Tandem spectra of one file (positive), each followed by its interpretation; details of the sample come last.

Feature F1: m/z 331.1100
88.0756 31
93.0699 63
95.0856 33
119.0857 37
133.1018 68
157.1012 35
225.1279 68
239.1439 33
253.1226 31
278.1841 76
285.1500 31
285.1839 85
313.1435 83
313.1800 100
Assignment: By mass alone: 157.1012 C12H13+, 133.1018 C10H13+, 119.0857 C9H11+, 95.0856 C7H11+, 93.0699 C7H9+, 88.0756 C4H10NO+. tR 7.3 min.

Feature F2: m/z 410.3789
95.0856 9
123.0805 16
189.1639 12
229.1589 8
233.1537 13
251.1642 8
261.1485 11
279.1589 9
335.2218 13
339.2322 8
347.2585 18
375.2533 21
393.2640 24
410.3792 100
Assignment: By mass alone: 123.0805 C8H11O+, 95.0856 C7H11+. tR 10.5 min.

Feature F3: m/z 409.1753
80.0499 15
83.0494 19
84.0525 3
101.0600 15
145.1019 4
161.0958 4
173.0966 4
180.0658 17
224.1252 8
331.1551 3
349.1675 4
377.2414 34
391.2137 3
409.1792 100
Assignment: By mass alone: 145.1019 C11H13+, 101.0600 C5H9O2+, 83.0494 C5H7O+, 80.0499 C5H6N+. tR 7.5 min.

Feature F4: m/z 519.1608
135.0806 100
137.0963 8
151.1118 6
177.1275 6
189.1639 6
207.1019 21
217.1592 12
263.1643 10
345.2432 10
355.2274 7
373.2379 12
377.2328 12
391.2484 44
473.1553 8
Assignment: By mass alone: 151.1118 C10H15O+, 137.0963 C9H13O+, 135.0806 C9H11O+. tR 10.7 min.

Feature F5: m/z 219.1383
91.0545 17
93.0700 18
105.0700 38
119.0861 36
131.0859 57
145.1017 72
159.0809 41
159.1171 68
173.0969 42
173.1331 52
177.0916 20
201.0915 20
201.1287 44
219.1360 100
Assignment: Mass differences fit H2O to 201.1287, CH2O2 to 173.1331, C2H6O to 173.0969, C2H4O2 to 159.1171. By mass alone: 173.1331 C13H17+, 159.1171 C12H15+, 145.1017 C11H13+, 131.0859 C10H11+, 119.0861 C9H11+, 105.0700 C8H9+, 93.0700 C7H9+, 91.0545 C7H7+. tR 6.3 min.

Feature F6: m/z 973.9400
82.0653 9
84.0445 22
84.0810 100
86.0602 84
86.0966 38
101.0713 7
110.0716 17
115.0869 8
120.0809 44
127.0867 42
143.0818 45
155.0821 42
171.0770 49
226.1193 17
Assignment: By mass alone: 171.0770 C7H11N2O3+, 155.0821 C7H11N2O2+, 143.0818 C6H11N2O2+, 127.0867 C6H11N2O+, 120.0809 C8H10N+, 115.0869 C5H11N2O+, 110.0716 C5H8N3+, 101.0713 C4H9N2O+, 86.0966 C5H12N+, 86.0602 C4H8NO+, 84.0810 C5H10N+, 84.0445 C4H6NO+, 82.0653 C5H8N+. tR 7.8 min.

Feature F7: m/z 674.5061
85.1014 21 C6H13+
87.0442 13 C4H7O2+
89.0599 100 C4H9O2+
114.0915 18
117.0912 11 C6H13O2+
133.0860 59 C6H13O3+
169.0974 9
177.1123 19 C8H17O4+
336.2281 10
382.3463 8
473.2898 17
501.2881 9
505.3151 11
533.3120 28
Assignment: C33H72NO12+; most likely C33H68O12 as [M+NH4]+. No structure assigned. Class: Organooxygen compounds. (p = 0.74). tR 10.6 min.
Candidates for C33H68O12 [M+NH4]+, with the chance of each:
0.13 CCCCCCCCCCCOCCOCCOCCOCCOCCOCCOCCOCCOCCOCCOCCO
0.87 not listed

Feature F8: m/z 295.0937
93.0699 4 C7H9+
107.0857 6 C8H11+
133.1015 4 C10H13+
145.1012 4 C11H13+
175.1119 4 C12H15O+
203.1070 4 C13H15O2+
217.1225 6
231.1386 4
235.1322 5
249.1482 5
259.1342 4
277.1422 10
277.1789 4
295.0938 100 C16H16NaO4+ (precursor)
Assignment: Tentative composition C16H16NaO4+. Another ion of the same compound would help confirm this. (p = 0.83). tR 7.2 min.

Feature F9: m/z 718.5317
85.1016 17 C6H13+
87.0441 16 C4H7O2+
89.0599 100 C4H9O2+
97.1012 5 C7H13+
117.0915 18 C6H13O2+
133.0862 51 C6H13O3+
177.1125 22 C8H17O4+
396.3626 14
447.3434 5
577.5153 15
Assignment: [M+NH4]+ of C35H72O13; a weak lead is CCCCCCCCCCCOCCOCCOCCOCCOCCOCCOCCOCCOCCOCCOCCOCCO or something close to it. (p = 0.52). tR 10.5 min.
Candidates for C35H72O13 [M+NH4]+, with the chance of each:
0.28 CCCCCCCCCCCOCCOCCOCCOCCOCCOCCOCCOCCOCCOCCOCCOCCO
0.72 not listed

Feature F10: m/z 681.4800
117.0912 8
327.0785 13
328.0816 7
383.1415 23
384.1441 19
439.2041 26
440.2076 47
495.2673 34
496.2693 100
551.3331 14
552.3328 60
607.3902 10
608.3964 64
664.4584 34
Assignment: By mass alone: 117.0912 C6H13O2+. tR 13.0 min.

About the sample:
Source given for the study: environmental samples
MS platform: Q Exactive
Study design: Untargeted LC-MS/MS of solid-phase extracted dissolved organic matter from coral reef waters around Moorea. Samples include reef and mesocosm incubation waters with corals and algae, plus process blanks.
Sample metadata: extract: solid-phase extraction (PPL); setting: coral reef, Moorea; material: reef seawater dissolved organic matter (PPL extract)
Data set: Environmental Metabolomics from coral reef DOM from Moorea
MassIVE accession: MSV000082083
